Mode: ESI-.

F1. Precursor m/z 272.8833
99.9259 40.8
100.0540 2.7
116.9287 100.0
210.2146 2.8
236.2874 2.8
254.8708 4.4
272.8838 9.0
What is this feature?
Likely inorganic or metal-containing ion. A better scan would help confirm this. Confidence 0.78. It comes off at 16.6 min. Collision energy 77.

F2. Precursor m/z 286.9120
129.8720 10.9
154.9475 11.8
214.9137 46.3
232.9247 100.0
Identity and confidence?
Likely inorganic or metal-containing ion. A better scan would help confirm this. Confidence 0.78. It comes off at 16.6 min. Collision energy 77.

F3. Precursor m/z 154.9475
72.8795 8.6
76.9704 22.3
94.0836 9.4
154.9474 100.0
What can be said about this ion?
The ion is C2H3O4S2-. A better scan would help confirm this. Confidence 0.91. The spectrum may be mixed. It comes off at 16.6 min. Collision energy 77.
Assigned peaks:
154.9474 = C2H3O4S2- (precursor)
76.9704 = CHO2S-

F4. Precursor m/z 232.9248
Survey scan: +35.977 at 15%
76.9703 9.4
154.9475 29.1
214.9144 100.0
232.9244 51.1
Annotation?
Likely inorganic or metal-containing ion. Confidence 0.80. It comes off at 16.6 min. Collision energy 77.

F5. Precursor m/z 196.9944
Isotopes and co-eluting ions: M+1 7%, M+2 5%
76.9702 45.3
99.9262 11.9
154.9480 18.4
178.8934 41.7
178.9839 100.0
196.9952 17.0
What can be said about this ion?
Likely inorganic or metal-containing ion. Confidence 0.80. It comes off at 16.6 min. Collision energy 77.

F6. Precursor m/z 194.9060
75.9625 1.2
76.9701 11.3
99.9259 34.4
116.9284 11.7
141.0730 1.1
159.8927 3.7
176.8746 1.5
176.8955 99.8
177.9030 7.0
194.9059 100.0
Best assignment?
Likely inorganic or metal-containing ion. Confidence 0.80. It comes off at 16.6 min. Collision energy 77.

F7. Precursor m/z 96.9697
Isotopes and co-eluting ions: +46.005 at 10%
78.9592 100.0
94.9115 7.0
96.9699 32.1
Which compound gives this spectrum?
Tentative composition CH2ClO3-. A better scan would help confirm this. Confidence 0.87. It comes off at 16.6 min. Collision energy 77.
Possible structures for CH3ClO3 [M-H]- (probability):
chloromethanetriol, OC(O)(O)Cl: 11%
none of these: 89%
Assigned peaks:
96.9699 = CH2ClO3- (precursor)
78.9592 = CClO2-

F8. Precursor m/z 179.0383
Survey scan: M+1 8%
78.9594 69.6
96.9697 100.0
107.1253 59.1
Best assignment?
Tentative composition C6H11O4S-. A better scan would help confirm this. Some main peaks are unassigned, so the spectrum may be mixed. It comes off at 16.6 min. Collision energy 77.

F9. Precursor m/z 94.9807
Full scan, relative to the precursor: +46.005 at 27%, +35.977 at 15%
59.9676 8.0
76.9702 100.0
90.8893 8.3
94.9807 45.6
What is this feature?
Tentative composition CH3O3S-. Confidence 0.76. It comes off at 16.6 min. Collision energy 77.
Possible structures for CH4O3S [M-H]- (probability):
Methanesulfonic acid, CS(=O)(=O)O: 28%
none of these: 72%
Assigned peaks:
94.9807 = CH3O3S- (precursor)
76.9702 = CHO2S-

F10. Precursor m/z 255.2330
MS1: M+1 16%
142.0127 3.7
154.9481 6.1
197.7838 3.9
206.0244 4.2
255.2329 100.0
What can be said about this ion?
The ion is C16H31O2-. It comes off at 16.6 min. Collision energy 77.

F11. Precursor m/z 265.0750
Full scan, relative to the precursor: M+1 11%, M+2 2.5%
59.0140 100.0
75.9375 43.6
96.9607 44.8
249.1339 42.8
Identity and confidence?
Tentative composition C10H17O6S-. Confidence 0.78. It comes off at 16.6 min. Collision energy 77.
Assigned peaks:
96.9607 = HO4S-
59.0140 = C2H3O2-

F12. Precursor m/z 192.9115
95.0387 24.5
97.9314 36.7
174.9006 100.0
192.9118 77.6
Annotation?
Likely inorganic or metal-containing ion. Confidence 0.80. It comes off at 16.6 min. Collision energy 77.

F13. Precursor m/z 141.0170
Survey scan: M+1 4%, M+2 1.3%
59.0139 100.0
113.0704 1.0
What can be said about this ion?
Tentative composition C4H6NaO4-. Another ion of the same compound would help confirm this. Confidence 0.88. It comes off at 16.6 min. Collision energy 77.
Assigned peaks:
59.0139 = C2H3O2-

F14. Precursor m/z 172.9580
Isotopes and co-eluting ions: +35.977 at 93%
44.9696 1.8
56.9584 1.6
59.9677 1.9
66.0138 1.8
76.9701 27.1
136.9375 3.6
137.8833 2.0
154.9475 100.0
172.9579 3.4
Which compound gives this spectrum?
Tentative composition C2H5O5S2-. Another ion of the same compound would help confirm this. Confidence 0.67. It comes off at 16.6 min. Collision energy 77.
Assigned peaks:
172.9579 = C2H5O5S2- (precursor)
154.9475 = C2H3O4S2-
76.9701 = CHO2S-

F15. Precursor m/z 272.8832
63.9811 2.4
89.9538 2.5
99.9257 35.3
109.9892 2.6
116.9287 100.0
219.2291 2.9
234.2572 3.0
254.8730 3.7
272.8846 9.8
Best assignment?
Likely inorganic or metal-containing ion. A better scan would help confirm this. Confidence 0.78. It comes off at 16.6 min. Collision energy 77.

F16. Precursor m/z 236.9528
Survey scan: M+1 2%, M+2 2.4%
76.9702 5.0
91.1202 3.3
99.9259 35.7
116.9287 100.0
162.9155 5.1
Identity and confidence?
Likely inorganic or metal-containing ion. A better scan would help confirm this. Confidence 0.78. It comes off at 16.6 min. Collision energy 77.

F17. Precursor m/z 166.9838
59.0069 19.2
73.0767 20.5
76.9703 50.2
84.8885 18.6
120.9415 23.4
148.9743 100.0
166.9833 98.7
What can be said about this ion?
Likely inorganic or metal-containing ion. Confidence 0.80. It comes off at 16.6 min. Collision energy 77.

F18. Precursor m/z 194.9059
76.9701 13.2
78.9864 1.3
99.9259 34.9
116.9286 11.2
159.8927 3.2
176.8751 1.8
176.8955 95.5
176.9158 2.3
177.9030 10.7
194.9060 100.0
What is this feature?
Likely inorganic or metal-containing ion. Confidence 0.80. It comes off at 16.6 min. Collision energy 77.

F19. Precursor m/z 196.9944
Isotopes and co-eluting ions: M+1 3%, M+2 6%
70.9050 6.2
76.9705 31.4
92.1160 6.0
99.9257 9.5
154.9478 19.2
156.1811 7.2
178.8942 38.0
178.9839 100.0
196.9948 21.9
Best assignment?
Likely inorganic or metal-containing ion. Confidence 0.80. It comes off at 16.6 min. Collision energy 77.

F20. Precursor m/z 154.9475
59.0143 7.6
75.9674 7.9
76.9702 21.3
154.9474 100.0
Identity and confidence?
Tentative composition C2H3O4S2-. A better scan would help confirm this. Confidence 0.87. The spectrum may be mixed. It comes off at 16.6 min. Collision energy 77.
Assigned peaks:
154.9474 = C2H3O4S2- (precursor)
76.9702 = CHO2S-
59.0143 = C2H3O2-

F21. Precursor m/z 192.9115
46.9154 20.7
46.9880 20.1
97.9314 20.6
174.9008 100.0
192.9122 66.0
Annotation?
Likely inorganic or metal-containing ion. Confidence 0.80. It comes off at 16.7 min. Collision energy 77.

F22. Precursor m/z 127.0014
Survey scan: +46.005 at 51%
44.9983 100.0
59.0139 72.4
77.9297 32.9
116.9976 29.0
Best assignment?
Likely salt cluster ion: C3H4O4Na-. A better scan would help confirm this. Confidence 0.95. It comes off at 16.7 min. Collision energy 77.

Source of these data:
Source: Escherichia coli
Mass spectrometer: Thermo Orbitrap Exploris 240
Treatment: untreated growth control
Strain: clinical isolate
Material: bacterial cell pellet
Time: 2 h
Sample: timepoint: 2h; sample source: E coli bacteria medium supernatant
Dataset: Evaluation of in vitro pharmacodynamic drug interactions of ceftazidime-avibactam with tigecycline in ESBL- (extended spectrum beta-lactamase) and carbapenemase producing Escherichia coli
